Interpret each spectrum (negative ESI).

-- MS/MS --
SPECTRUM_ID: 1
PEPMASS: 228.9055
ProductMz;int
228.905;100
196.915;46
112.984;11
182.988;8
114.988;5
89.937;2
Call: Likely inorganic or metal-containing ion. Confidence 0.80. It comes off at 35.6 min. Collision energy 21.5.

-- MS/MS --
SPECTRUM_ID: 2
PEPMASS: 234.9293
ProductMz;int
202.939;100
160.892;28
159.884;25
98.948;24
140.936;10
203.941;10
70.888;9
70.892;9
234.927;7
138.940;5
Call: Likely inorganic or metal-containing ion. Confidence 0.80. It comes off at 35.6 min. Collision energy 21.5.

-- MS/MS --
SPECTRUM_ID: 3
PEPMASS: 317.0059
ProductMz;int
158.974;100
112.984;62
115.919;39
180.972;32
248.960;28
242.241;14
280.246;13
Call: Likely inorganic or metal-containing ion. Confidence 0.80. It comes off at 35.6 min. Collision energy 21.5.

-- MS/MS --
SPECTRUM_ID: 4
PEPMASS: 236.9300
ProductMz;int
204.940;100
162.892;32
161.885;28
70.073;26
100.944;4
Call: Likely inorganic or metal-containing ion. Confidence 0.80. It comes off at 35.6 min. Collision energy 21.5.

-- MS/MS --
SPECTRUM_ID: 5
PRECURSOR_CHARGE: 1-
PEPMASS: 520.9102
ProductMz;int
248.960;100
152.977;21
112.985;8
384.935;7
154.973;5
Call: Likely inorganic or metal-containing ion. Confidence 0.80. It comes off at 35.6 min. Collision energy 21.5.

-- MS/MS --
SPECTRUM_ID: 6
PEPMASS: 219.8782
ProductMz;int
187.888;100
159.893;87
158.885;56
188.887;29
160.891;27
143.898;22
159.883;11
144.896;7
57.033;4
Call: Likely inorganic or metal-containing ion. Confidence 0.80. It comes off at 35.6 min. Collision energy 21.5.

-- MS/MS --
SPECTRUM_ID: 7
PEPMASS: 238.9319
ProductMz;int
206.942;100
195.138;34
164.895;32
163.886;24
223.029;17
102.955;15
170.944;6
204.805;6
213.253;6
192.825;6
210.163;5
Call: Likely inorganic or metal-containing ion. Confidence 0.80. It comes off at 35.6 min. Collision energy 21.5.

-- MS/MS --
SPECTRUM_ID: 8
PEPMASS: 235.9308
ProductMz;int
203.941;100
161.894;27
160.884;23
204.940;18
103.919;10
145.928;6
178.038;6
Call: Likely inorganic or metal-containing ion. Confidence 0.80. It comes off at 35.6 min. Collision energy 21.5.

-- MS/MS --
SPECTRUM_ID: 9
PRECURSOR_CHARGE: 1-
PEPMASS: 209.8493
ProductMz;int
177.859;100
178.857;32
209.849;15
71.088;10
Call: Likely inorganic or metal-containing ion. Confidence 0.80. It comes off at 35.6 min. Collision energy 21.5.

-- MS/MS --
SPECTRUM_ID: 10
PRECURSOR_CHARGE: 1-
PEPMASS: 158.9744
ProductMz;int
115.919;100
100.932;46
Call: Likely inorganic or metal-containing ion. Confidence 0.80. It comes off at 35.6 min. Collision energy 21.5.

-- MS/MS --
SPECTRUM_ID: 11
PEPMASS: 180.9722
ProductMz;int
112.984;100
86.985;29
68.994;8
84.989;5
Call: Likely inorganic or metal-containing ion. Confidence 0.80. It comes off at 35.6 min. Collision energy 21.5.

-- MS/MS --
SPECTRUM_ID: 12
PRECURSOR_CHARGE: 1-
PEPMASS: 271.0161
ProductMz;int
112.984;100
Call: Likely inorganic or metal-containing ion. Confidence 0.80. It comes off at 35.6 min. Collision energy 21.5.

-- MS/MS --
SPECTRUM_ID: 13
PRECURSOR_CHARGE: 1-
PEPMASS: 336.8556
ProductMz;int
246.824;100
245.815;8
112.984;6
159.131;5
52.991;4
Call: Likely inorganic or metal-containing ion. This scan alone may not settle the call. Confidence 0.78. It comes off at 35.6 min. Collision energy 21.5.

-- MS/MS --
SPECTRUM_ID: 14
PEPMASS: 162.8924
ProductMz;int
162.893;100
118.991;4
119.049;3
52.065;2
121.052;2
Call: Likely inorganic or metal-containing ion. This scan alone may not settle the call. Confidence 0.78. It comes off at 35.6 min. Collision energy 21.5.

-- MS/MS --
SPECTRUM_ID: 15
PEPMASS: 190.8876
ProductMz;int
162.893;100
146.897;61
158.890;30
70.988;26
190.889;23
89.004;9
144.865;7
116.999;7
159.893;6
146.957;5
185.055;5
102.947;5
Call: Likely inorganic or metal-containing ion. Confidence 0.80. It comes off at 35.6 min. Collision energy 21.5.

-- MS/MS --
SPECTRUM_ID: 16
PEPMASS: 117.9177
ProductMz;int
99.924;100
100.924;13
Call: Likely inorganic or metal-containing ion. This scan alone may not settle the call. Confidence 0.78. The spectrum may be mixed. It comes off at 35.6 min. Collision energy 21.5.

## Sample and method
Source: Solanum lycopersicum
Mass spectrometer: Thermo Q Exactive Plus Orbitrap
Treatment: hypoxia (48 h waterlogging)
Extract: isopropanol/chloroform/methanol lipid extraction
Strain: Moneymaker
Material: roots
Method: C30 reversed phase, negative mode
Data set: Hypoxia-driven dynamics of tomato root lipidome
